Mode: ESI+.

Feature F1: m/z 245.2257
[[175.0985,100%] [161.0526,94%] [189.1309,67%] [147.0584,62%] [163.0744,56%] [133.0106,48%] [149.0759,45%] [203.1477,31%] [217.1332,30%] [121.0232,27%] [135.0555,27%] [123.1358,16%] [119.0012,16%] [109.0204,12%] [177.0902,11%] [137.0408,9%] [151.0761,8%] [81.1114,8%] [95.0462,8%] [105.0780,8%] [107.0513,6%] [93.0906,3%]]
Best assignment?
Ion formula probably C18H29+. May be an in-source fragment. Much of the strong signal is not assigned to this ion. RT 21.4 min.

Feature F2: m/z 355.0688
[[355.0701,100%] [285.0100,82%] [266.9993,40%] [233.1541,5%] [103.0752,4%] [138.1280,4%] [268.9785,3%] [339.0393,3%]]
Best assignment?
Reads as siloxane background ion. RT 20.4 min.

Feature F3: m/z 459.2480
[[459.2480,100%](precursor) [146.9819,63%](C2H5NaO4P+) [313.2737,57%](C19H37O3+ (loss of C2H4NaO4P)) [415.2212,7%](C19H37NaO6P+ (loss of C2H4O)) [176.9926,3%](C3H7NaO5P+) [403.2024,3%] [95.0852,3%](C7H11+) [257.2467,2%] [109.1007,2%]]
Identity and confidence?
[M+Na]+ of C21H41O7P; a weak lead is C=COP(=O)(O)OCC(O)COC(=O)CCCCCCCCCCCCCCC or something close to it. Likely class: Glycerophospholipids. RT 18.8 min.
Ranked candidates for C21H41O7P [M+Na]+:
C=COP(=O)(O)OCC(O)COC(=O)CCCCCCCCCCCCCCC: 25%
CCCCCCCCCCCCCCCC(=O)OCC(O)COP1(=O)OCCO1 (in silico): 10%
other: 65%

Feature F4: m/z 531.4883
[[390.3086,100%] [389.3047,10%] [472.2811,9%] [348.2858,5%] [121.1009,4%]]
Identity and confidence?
Ion formula probably C34H63N2O2+. This scan alone may not settle the call. Much of the strong signal is not assigned to this ion. RT 19.8 min.

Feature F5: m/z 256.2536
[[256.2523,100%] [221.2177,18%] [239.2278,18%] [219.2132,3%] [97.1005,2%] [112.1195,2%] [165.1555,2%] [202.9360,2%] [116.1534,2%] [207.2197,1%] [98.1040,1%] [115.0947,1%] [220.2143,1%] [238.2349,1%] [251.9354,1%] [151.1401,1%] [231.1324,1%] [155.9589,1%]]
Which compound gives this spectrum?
Precursor loses NH3 to 239.2278, H2O + NH3 to 221.2177. RT 19.6 min.

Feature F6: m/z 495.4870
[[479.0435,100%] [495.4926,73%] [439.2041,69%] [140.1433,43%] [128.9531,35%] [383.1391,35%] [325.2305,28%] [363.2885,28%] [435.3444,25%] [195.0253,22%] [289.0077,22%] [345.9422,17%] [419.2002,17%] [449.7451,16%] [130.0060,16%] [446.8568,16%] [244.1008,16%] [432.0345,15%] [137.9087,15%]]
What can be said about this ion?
Ion formula probably C31H63N2O2+. This scan alone may not settle the call. RT 21.1 min.

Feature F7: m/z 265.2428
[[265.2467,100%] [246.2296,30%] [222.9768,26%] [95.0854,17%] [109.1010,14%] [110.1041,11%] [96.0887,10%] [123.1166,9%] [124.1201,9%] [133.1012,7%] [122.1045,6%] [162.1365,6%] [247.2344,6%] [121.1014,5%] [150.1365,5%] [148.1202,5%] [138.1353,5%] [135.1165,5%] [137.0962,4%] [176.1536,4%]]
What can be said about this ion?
Not annotated. RT 21.3 min.

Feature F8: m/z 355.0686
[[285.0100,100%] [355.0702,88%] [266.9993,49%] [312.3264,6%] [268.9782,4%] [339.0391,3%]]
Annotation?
Reads as siloxane background ion. RT 21.7 min.

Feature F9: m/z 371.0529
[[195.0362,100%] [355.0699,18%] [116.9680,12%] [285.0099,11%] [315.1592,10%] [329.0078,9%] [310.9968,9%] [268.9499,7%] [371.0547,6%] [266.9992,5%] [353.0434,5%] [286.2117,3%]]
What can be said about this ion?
Reads as metal adduct ion. This scan alone may not settle the call. RT 20.3 min.

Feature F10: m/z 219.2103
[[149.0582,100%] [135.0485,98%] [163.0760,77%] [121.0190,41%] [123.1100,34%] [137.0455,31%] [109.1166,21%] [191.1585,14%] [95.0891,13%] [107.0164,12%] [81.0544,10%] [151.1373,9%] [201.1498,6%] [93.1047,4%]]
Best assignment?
Composition C16H27+; not identified further. This scan alone may not settle the call. Much of the strong signal is not assigned to this ion. RT 20.8 min.

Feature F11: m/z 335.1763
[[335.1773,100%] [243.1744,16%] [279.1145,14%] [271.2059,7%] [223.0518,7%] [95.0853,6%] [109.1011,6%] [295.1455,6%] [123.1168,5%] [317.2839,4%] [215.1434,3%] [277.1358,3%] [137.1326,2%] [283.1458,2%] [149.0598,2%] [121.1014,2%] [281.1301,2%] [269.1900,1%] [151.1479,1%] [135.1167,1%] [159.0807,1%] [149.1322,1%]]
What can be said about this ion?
Candidate ion formulas, none certain: C20H28ClO2+ (95% of fragment height). Precursor loses C4H8 to 279.1145. By mass alone: 151.1479 C11H19+, 149.1322 C11H17+, 137.1326 C10H17+, 135.1167 C10H15+, 123.1168 C9H15+, 121.1014 C9H13+, 109.1011 C8H13+, 95.0853 C7H11+. RT 20.8 min.

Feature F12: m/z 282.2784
[[282.2792,100%](precursor) [265.2538,6%](C18H33O+ (loss of NH3)) [247.2429,5%](C18H31+ (loss of H2O + NH3)) [264.2400,3%] [97.1010,2%](C7H13+ (loss of C11H23NO)) [246.2306,2%] [135.1167,2%](C10H15+ (loss of C8H21NO)) [114.0916,2%](C6H12NO+ (loss of C12H24)) [128.1071,2%](C7H14NO+ (loss of C11H22)) [264.2676,2%](C18H34N+ (loss of H2O)) [109.1012,1%](C8H13+ (loss of C10H23NO)) [163.1491,1%] [111.1164,1%](C8H15+ (loss of C10H21NO)) [149.1324,1%](C11H17+ (loss of C7H19NO)) [266.0194,1%] [156.1387,1%](C9H18NO+ (loss of C9H18)) [170.1548,1%](C10H20NO+ (loss of C8H16)) [198.1855,1%](C12H24NO+ (loss of C6H12)) [123.1166,1%](C9H15+ (loss of C9H21NO)) [121.1013,1%](C9H13+ (loss of C9H23NO)) [142.1230,1%](C8H16NO+ (loss of C10H20)) [95.0852,1%](C7H11+ (loss of C11H25NO))]
Identity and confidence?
Tentatively the lipid FA 18:1 amide (C18H35NO, [M+H]+). This scan alone may not settle the call. RT 21.0 min.

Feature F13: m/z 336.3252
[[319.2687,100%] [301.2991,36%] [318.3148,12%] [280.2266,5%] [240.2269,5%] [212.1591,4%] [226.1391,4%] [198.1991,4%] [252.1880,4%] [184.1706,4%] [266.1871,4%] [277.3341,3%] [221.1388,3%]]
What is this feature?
Composition C22H42NO+; not identified further. This scan alone may not settle the call. Much of the strong signal is not assigned to this ion. RT 20.8 min.

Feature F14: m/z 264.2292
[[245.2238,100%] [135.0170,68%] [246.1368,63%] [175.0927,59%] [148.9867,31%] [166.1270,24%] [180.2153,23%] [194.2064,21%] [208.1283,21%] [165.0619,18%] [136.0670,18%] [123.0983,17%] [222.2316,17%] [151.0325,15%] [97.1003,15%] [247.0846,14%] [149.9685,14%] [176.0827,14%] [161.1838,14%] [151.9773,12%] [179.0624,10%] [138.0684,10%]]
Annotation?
Ion formula probably C15H31NNaO+. This ion alone may not settle the call. Much of the strong signal is not assigned to this ion. RT 20.1 min.

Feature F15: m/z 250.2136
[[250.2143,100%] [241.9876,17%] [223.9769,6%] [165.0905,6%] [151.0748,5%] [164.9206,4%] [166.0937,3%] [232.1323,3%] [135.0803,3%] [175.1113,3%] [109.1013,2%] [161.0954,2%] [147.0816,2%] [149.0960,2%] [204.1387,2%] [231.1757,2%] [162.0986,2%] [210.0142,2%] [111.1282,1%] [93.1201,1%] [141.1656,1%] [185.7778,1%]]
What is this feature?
Ion formula probably C14H29NNaO+. This ion alone may not settle the call. RT 17.7 min.

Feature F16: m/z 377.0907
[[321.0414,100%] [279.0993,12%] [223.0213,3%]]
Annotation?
Likely calcium adduct ion: CaC17H21O7+. This scan alone may not settle the call. RT 20.6 min.

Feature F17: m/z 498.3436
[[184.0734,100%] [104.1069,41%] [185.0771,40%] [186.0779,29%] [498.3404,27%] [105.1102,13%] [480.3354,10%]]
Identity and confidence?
Ion formula probably C24H51NO7P+. The selected precursor is its M+2 isotope peak. RT 18.7 min.

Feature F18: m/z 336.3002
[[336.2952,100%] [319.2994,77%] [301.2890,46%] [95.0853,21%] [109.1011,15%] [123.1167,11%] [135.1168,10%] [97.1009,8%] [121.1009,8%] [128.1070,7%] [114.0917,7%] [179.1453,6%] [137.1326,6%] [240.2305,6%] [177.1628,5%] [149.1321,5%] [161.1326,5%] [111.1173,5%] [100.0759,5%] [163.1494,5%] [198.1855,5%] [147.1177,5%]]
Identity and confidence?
By mass alone: 161.1326 C12H17+, 149.1321 C11H17+, 137.1326 C10H17+, 135.1168 C10H15+, 128.1070 C7H14NO+, 123.1167 C9H15+, 121.1009 C9H13+, 114.0917 C6H12NO+, 111.1173 C8H15+, 109.1011 C8H13+, 100.0759 C5H10NO+, 97.1009 C7H13+, 95.0853 C7H11+. RT 19.3 min.

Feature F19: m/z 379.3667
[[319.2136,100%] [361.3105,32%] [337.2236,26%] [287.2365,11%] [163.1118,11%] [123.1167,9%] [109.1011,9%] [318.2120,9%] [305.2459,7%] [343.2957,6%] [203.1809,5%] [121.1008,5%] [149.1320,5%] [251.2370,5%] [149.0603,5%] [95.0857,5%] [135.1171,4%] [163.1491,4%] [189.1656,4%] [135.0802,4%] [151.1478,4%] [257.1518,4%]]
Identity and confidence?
Ion formula probably C24H47N2O+. This scan alone may not settle the call. RT 21.5 min.

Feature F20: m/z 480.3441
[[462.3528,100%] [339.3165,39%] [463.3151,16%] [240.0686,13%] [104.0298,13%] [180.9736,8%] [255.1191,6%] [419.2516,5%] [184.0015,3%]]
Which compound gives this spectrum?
Composition C24H51NO6P+; not identified further. This scan alone may not settle the call. Much of the strong signal is not assigned to this ion. RT 20.4 min.

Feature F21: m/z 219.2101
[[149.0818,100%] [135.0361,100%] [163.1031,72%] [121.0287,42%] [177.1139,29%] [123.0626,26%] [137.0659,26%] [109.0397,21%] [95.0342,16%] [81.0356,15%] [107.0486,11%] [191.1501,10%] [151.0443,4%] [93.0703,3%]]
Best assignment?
Composition C16H27+; not identified further. This scan alone may not settle the call. Much of the strong signal is not assigned to this ion. RT 19.6 min.

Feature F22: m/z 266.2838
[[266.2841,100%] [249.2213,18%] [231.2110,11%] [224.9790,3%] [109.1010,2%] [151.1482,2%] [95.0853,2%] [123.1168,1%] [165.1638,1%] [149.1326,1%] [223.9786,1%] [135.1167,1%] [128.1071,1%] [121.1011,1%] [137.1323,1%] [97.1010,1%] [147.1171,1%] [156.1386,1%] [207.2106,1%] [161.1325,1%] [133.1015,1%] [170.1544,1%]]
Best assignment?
Ion formula probably C18H36N+. This scan alone may not settle the call. RT 18.8 min.

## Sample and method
Organism or sample type: Homo sapiens
Acquired on: LTQ Orbitrap Velos
Preparation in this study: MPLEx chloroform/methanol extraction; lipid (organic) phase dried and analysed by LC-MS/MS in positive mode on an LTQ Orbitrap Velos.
Material: Calu-3 2B4 cells
Time: 12 hours
Treatment: MERS-CoV delta4b mutant infection
Method: lipidomics, positive mode
Dataset: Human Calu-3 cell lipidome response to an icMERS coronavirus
